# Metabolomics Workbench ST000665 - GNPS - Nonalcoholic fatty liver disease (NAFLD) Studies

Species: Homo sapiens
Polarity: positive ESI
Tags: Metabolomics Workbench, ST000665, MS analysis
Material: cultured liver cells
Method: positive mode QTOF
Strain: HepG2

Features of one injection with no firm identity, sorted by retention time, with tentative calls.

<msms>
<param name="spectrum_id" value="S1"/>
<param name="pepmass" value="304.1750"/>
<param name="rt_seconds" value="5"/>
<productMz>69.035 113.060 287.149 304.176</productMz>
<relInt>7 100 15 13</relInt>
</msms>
[M+NH4]+ of C14H22O6; a weak lead is C=C(C)C(=O)OCCOCCOCCOC(=O)C(=C)C or something close to it. Likely class: Carboxylic acids and derivatives.
Peak formulas, by exact mass: m/z 113.060 C6H9O2+ | m/z 287.149 C14H23O6+ loss of NH3 | m/z 304.176 C14H26NO6+ (precursor)
Chance of each structure for C14H22O6 [M+NH4]+: C=C(C)C(=O)OCCOCCOCCOC(=O)C(=C)C 0.47 | none of these 0.53

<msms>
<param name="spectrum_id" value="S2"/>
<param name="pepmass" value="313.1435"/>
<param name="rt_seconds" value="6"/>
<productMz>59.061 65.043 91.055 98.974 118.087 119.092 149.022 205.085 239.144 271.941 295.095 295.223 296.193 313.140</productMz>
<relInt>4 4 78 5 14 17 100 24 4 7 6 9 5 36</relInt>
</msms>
Tentative composition C19H21O4+. The call may need more than this one scan.
Peak formulas, by exact mass: m/z 91.055 C7H7+ | m/z 149.022 C8H5O3+ | m/z 205.085 C12H13O3+ | m/z 239.144 C17H19O+ loss of C2H2O3
Chance of each structure for C19H20O4 [M+H]+: Benzyl butyl phthalate, CCCCOC(=O)c1ccccc1C(=O)OCc1ccccc1 0.55 | none of these 0.45

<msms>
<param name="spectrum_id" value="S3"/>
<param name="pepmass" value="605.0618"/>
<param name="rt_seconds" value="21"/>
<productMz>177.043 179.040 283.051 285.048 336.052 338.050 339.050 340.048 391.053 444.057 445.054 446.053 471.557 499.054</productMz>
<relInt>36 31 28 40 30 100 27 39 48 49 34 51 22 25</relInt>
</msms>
Reads as inorganic or metal-containing ion. This scan alone may not settle the call.

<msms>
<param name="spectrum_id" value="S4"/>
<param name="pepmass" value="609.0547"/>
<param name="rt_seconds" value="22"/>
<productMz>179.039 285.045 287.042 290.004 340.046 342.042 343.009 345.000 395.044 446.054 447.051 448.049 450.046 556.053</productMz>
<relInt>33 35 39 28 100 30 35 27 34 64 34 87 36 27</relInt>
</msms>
Reads as inorganic or metal-containing ion. This scan alone may not settle the call.

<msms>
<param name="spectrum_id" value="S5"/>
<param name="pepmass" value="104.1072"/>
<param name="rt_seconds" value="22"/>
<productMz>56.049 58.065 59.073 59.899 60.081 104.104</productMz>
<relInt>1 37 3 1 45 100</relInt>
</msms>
Neutral losses: C2H6O to 58.065. Ranked ion formulas (unconfirmed): C5H14NO+, score 0.53. Assuming C5H14NO+: fragments: 60.081 C3H10N+, 58.065 C3H8N+. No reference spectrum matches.

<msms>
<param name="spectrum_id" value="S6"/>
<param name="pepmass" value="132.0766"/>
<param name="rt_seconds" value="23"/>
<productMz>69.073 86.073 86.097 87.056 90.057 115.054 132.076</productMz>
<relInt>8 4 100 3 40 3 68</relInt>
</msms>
Composition C4H10N3O2+; not identified further. This scan alone may not settle the call. Some main peaks are unassigned, so the spectrum may be mixed.

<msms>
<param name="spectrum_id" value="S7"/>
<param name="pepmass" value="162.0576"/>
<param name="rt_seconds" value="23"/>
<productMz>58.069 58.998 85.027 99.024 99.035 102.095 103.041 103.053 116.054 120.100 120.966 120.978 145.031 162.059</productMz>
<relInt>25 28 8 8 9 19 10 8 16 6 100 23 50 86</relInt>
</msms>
Composition C6H12NO2S+; not identified further. This scan alone may not settle the call.

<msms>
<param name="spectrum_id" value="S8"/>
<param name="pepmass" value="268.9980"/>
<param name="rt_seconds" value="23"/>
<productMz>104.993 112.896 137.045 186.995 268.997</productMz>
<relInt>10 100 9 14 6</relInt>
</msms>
Probably not a sample metabolite as such: salt cluster ion, C6H9O6Na4+.

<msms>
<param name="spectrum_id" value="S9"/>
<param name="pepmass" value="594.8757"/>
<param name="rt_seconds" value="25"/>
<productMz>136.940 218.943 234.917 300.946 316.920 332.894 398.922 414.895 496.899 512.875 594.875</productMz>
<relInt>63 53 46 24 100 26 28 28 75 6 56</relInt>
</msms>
Reads as inorganic or metal-containing ion.

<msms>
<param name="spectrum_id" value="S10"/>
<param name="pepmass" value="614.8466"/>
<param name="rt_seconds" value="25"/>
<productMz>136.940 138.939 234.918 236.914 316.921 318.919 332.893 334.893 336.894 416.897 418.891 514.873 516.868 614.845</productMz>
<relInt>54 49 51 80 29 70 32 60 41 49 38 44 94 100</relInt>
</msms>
Reads as inorganic or metal-containing ion.

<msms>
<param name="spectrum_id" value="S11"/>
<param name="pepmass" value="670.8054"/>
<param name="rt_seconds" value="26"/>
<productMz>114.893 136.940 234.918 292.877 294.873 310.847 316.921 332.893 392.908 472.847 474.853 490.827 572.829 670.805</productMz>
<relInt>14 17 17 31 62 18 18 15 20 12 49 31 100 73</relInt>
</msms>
Reads as inorganic or metal-containing ion.

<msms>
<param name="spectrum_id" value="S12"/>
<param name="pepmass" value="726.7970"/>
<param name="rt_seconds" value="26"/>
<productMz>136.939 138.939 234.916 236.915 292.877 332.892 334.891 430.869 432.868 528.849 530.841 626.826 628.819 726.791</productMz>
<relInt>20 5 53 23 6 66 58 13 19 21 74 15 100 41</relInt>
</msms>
Probably not a sample metabolite as such: salt cluster ion, C7H13O22P2Na6K2+.

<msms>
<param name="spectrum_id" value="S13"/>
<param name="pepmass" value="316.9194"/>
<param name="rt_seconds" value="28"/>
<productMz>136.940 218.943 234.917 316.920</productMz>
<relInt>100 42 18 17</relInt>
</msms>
Probably not a sample metabolite as such: salt cluster ion, C4H9O8PNaK2+.

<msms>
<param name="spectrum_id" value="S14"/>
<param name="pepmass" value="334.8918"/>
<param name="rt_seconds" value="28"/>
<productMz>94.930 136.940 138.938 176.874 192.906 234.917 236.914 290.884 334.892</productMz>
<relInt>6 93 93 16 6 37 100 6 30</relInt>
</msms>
Reads as inorganic or metal-containing ion.

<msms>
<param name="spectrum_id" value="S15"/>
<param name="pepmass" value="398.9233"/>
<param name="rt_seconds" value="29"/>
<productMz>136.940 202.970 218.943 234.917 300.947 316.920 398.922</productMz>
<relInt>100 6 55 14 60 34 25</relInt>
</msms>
Reads as inorganic or metal-containing ion.

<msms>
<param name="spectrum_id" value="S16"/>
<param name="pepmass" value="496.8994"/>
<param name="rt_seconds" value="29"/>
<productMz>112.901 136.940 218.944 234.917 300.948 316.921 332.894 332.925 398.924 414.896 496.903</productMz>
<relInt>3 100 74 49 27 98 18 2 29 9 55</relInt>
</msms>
Reads as inorganic or metal-containing ion.

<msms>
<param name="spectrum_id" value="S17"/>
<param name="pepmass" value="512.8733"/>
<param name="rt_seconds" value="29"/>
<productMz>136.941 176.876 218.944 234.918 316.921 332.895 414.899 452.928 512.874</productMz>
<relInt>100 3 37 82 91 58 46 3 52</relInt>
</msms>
Reads as inorganic or metal-containing ion.

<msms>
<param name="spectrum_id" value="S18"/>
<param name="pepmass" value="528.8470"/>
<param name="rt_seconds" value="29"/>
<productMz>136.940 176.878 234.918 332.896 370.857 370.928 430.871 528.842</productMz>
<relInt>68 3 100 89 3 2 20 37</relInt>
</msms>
Reads as inorganic or metal-containing ion.

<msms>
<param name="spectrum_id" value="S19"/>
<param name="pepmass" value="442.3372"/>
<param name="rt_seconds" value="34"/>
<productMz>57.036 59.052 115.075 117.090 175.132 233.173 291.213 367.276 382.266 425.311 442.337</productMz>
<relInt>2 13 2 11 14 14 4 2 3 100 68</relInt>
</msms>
Tentative composition C21H48NO8+. The call may need more than this one scan.
Peak formulas, by exact mass: m/z 175.132 C9H19O3+ | m/z 425.311 C21H45O8+ loss of NH3 | m/z 442.337 C21H48NO8+ (precursor)
Chance of each structure for C21H44O8 [M+NH4]+: PPG (7), CC(O)COC(C)COC(C)COC(C)COC(C)COC(C)COC(C)CO 0.23 | CC(O)COCC(C)OCC(C)OCC(C)OCC(C)OCC(C)OCC(C)O 0.03 | none of these 0.74

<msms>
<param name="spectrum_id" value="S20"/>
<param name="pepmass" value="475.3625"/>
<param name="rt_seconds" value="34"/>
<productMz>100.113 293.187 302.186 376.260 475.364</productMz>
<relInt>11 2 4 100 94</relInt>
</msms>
By mass alone: 100.113 C6H14N+. Ranked ion formulas (unconfirmed): C27H47N4O3+, score 0.09. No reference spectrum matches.

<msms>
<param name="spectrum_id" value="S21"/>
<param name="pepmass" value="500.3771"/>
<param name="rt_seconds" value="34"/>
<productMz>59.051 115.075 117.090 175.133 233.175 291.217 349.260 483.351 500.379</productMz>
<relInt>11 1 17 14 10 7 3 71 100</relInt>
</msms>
[M+NH4]+ of C24H50O9; a weak lead is PPG (8), CC(O)COC(C)COC(C)COC(C)COC(C)COC(C)COC(C)COC(C)CO or something close to it. Likely class: Organooxygen compounds.
Peak formulas, by exact mass: m/z 117.090 C6H13O2+ | m/z 175.133 C9H19O3+ | m/z 233.175 C12H25O4+ | m/z 483.351 C24H51O9+ loss of NH3 | m/z 500.379 C24H54NO9+ (precursor)
Chance of each structure for C24H50O9 [M+NH4]+: PPG (8), CC(O)COC(C)COC(C)COC(C)COC(C)COC(C)COC(C)COC(C)CO 0.20 | CC(O)COC(C)COC(C)COC(C)COCC(C)OCC(C)OCC(C)OCC(C)O 0.07 | OCCCOCCCOCCCOCCCOCCCOCCCOCCCOCCCO 0.06 | none of these 0.67

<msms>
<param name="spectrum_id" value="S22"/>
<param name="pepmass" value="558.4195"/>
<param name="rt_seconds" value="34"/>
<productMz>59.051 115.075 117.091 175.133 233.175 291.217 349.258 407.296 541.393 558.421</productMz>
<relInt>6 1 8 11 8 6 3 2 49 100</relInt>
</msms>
[M+NH4]+ of C27H56O10; best candidate, uncertain: PPG (9), CC(O)COC(C)COC(C)COC(C)COC(C)COC(C)COC(C)COC(C)COC(C)CO.
Peak formulas, by exact mass: m/z 117.091 C6H13O2+ | m/z 175.133 C9H19O3+ | m/z 233.175 C12H25O4+ | m/z 291.217 C15H31O5+ | m/z 541.393 C27H57O10+ loss of NH3 | m/z 558.421 C27H60NO10+ (precursor)
Chance of each structure for C27H56O10 [M+NH4]+: PPG (9), CC(O)COC(C)COC(C)COC(C)COC(C)COC(C)COC(C)COC(C)COC(C)CO 0.67 | none of these 0.33

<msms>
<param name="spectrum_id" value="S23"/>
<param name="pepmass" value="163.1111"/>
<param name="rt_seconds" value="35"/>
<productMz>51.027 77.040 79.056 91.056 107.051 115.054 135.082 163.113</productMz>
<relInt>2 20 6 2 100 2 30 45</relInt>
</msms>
Composition C11H15O+; not identified further. This scan alone may not settle the call. Some main peaks are unassigned, so the spectrum may be mixed.

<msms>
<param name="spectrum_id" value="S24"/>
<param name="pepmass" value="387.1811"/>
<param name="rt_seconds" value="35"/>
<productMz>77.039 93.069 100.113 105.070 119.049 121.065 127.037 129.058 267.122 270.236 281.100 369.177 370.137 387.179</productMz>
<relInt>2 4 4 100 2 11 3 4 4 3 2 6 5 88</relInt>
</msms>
C22H27O6+; most likely C22H26O6 as [M+H]+. No structure assigned.
Peak formulas, by exact mass: m/z 105.070 C8H9+ | m/z 121.065 C8H9O+ | m/z 267.122 C14H19O5+ | m/z 387.179 C22H27O6+ (precursor)
Chance of each structure for C22H26O6 [M+H]+: Cc1ccc(C2OC3COC(c4ccc(C)cc4)OC3C(C(O)CO)O2)cc1 0.51 | Cc1ccc(C2OCC(C3OC(c4ccc(C)cc4)OC3C(O)CO)O2)cc1 0.05 | Cc1ccc(C2OCC(C(O)C(O)C3COC(c4ccc(C)cc4)O3)O2)cc1 0.04 | none of these 0.40

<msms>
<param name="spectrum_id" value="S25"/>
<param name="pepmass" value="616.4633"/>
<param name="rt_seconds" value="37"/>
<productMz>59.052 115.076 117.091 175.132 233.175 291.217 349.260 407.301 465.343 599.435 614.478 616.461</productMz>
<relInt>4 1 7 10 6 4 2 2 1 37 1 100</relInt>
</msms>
[M+NH4]+ of C30H62O11; best candidate, uncertain: PPG (10), CC(O)COC(C)COC(C)COC(C)COC(C)COC(C)COC(C)COC(C)COC(C)COC(C)CO. Likely class: Organooxygen compounds.
Peak formulas, by exact mass: m/z 117.091 C6H13O2+ | m/z 175.132 C9H19O3+ | m/z 233.175 C12H25O4+ | m/z 291.217 C15H31O5+ | m/z 599.435 C30H63O11+ loss of NH3 | m/z 616.461 C30H66NO11+ (precursor)
Chance of each structure for C30H62O11 [M+NH4]+: PPG (10), CC(O)COC(C)COC(C)COC(C)COC(C)COC(C)COC(C)COC(C)COC(C)COC(C)CO 0.67 | CC(O)COC(C)COC(C)COC(C)COC(C)COCC(C)OCC(C)OCC(C)OCC(C)OCC(C)O 0.11 | none of these 0.22

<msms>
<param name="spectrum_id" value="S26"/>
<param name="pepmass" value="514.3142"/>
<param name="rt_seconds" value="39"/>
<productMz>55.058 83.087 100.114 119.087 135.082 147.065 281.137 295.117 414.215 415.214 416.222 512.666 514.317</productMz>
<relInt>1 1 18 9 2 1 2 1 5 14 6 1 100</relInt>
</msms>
By mass alone: 119.087 C9H11+, 83.087 C6H11+. No formula scored well. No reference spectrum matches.

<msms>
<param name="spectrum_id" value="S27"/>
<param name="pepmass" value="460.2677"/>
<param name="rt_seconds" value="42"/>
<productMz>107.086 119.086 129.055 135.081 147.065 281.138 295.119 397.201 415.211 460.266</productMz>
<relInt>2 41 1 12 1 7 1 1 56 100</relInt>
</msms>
Tentative composition C26H38NO6+.
Peak formulas, by exact mass: m/z 119.086 C9H11+ | m/z 135.081 C9H11O+ | m/z 281.138 C15H21O5+ | m/z 415.211 C24H31O6+ loss of C2H7N | m/z 460.266 C26H38NO6+ (precursor)

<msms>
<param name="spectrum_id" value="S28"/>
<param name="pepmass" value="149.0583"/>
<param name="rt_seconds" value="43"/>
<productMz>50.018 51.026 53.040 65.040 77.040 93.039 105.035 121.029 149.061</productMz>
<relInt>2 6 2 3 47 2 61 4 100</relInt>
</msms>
Tentative composition C9H9O2+. This scan alone may not settle the call.
Peak formulas, by exact mass: m/z 105.035 C7H5O+ loss of C2H4O | m/z 121.029 C7H5O2+ loss of C2H4 | m/z 149.061 C9H9O2+ (precursor)

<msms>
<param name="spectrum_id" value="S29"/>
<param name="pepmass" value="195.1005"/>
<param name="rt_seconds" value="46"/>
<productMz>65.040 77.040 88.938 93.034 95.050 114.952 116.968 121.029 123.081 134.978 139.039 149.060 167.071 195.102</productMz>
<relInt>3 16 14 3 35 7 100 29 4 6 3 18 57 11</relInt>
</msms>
Composition C11H15O3+; not identified further. Likely class: Benzene and substituted derivatives.
Peak formulas, by exact mass: m/z 95.050 C6H7O+ | m/z 121.029 C7H5O2+ loss of C4H10O | m/z 149.060 C9H9O2+ loss of C2H6O | m/z 167.071 C9H11O3+ loss of C2H4 | m/z 195.102 C11H15O3+ (precursor)
